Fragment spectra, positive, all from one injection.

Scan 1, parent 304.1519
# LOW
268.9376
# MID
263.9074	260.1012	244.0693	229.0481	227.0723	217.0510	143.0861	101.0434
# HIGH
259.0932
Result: Ion formula probably C17H22NO4+. A better scan would help confirm this. Much of the strong signal is not assigned to this ion. Elutes at 23 s.

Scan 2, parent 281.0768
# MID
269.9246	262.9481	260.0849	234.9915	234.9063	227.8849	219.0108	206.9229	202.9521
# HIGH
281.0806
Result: Ion formula C15H14NaO4+; adduct and structure open. Another ion of the same compound would help confirm this. Elutes at 59 s.

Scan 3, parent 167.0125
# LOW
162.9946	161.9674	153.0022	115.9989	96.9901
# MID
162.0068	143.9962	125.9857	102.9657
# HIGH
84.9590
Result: Reads as calcium adduct ion (CaC5H7N2O2+). Estimated probability 0.86. Elutes at 99 s.

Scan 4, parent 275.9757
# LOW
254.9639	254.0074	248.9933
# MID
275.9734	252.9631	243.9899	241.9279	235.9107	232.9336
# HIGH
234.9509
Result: Likely inorganic or metal-containing ion. A better scan would help confirm this. Estimated probability 0.55. Elutes at 156 s.

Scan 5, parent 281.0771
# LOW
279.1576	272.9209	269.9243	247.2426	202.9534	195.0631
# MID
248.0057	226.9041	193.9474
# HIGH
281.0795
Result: Ion formula C15H14NaO4+; adduct and structure open. Another ion of the same compound would help confirm this. Elutes at 158 s.

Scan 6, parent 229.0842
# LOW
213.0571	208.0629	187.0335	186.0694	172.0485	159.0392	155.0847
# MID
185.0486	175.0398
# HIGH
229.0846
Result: Ion formula C14H13O3+; adduct and structure open. A better scan would help confirm this. Elutes at 341 s.

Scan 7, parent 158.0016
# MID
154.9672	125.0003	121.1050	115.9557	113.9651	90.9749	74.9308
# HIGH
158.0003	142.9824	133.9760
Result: Likely inorganic or metal-containing ion. A better scan would help confirm this. Estimated probability 0.71. Elutes at 361 s.

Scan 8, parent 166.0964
# LOW
162.0043	150.0992	148.0804	145.0713	126.0663 [C5H8N3O+ loss of C3H4]	83.0599 [C4H7N2+ loss of C4H5NO]
# MID
137.1045	125.0808
# HIGH
166.0975 [C8H12N3O+ precursor]	124.0854 [C6H10N3+ loss of C2H2O]
Result: Likely formula C8H11N3O ([M+H]+, ion C8H12N3O+). A better scan would help confirm this. Estimated probability 0.84. Elutes at 791 s.
Candidates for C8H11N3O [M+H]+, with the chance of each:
- N-(4,6-dimethylpyrimidin-2-yl)acetamide, CC(=O)Nc1nc(C)cc(C)n1 28%
- N-(2,4-diaminophenyl)acetamide, CC(=O)Nc1ccc(N)cc1N 4%
- none of these 68%

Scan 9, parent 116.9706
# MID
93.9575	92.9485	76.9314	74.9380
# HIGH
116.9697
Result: Likely inorganic or metal-containing ion. Estimated probability 0.80. Elutes at 810 s.

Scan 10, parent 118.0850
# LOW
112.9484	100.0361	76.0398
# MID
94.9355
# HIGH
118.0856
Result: Ion formula probably C5H12NO2+. A better scan would help confirm this. Elutes at 817 s.

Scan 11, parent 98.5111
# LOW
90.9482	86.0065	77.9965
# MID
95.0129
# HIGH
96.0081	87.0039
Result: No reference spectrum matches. No formula scored well. Elutes at 886 s.

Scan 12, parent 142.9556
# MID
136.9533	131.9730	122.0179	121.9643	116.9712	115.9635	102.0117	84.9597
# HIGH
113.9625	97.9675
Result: Likely inorganic or metal-containing ion. A better scan would help confirm this. Estimated probability 0.72. Elutes at 899 s.

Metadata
Species: Citrus sinensis
Acquired on: maXis 4G
Preparation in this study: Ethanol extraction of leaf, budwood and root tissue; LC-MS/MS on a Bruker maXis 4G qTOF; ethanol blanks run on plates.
Setting: orchard grove
Genotype: rootstock Swingle
Disease rating: 5
Strain: Valencia scion
Material: Leaf
Extract: ethanol
Dataset: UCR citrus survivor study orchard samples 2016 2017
